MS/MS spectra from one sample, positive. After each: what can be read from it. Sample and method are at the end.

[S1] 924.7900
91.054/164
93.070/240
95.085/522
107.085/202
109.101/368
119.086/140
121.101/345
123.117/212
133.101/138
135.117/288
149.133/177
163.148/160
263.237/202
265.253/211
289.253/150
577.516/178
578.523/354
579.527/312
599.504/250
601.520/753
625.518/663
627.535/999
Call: Best ion formula, uncertain: C59H104NO6+. Eluted at 1636 s.

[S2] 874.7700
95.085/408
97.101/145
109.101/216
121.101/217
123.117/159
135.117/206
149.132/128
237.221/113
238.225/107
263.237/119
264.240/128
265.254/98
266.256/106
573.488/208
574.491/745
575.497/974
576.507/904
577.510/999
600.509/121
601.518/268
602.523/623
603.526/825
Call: By mass alone: 149.132 C11H17+, 135.117 C10H15+, 123.117 C9H15+, 121.101 C9H13+, 109.101 C8H13+, 97.101 C7H13+, 95.085 C7H11+. Eluted at 1628 s.

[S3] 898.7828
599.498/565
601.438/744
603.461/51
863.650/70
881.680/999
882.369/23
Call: Best ion formula, uncertain: C57H104NO6+. Eluted at 1631 s.

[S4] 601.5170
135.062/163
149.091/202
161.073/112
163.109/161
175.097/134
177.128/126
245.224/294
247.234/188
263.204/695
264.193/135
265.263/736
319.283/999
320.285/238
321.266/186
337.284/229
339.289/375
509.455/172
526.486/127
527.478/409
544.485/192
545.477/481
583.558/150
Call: Best ion formula, uncertain: C39H69O4+. Eluted at 1630 s.

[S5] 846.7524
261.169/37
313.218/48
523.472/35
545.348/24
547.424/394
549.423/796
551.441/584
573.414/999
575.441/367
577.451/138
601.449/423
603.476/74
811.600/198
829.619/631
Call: Composition C53H100NO6+; not identified further. A better scan would help confirm this. Much of the strong signal is not assigned to this ion. Eluted at 1638 s.

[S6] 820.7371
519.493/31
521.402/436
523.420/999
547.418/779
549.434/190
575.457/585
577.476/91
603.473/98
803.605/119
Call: Best ion formula, uncertain: C51H98NO6+. Eluted at 1632 s.

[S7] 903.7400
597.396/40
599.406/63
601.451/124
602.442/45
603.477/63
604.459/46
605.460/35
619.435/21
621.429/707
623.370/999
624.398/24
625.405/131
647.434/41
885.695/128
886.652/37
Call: Composition C57H100NaO6+; not identified further. A better scan would help confirm this. Much of the strong signal is not assigned to this ion. Eluted at 1636 s.

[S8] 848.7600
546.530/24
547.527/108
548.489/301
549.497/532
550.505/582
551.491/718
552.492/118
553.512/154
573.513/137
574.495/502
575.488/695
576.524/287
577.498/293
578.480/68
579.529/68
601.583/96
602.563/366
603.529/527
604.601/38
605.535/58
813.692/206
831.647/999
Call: Composition C53H100NO6+; not identified further. The selected precursor is its M+2 isotope peak. Eluted at 1635 s.

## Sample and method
Source: Homo sapiens
MS platform: LTQ Velos ETD
Method: LC-MS/MS lipidomics, positive mode
Material: blood plasma
Clinical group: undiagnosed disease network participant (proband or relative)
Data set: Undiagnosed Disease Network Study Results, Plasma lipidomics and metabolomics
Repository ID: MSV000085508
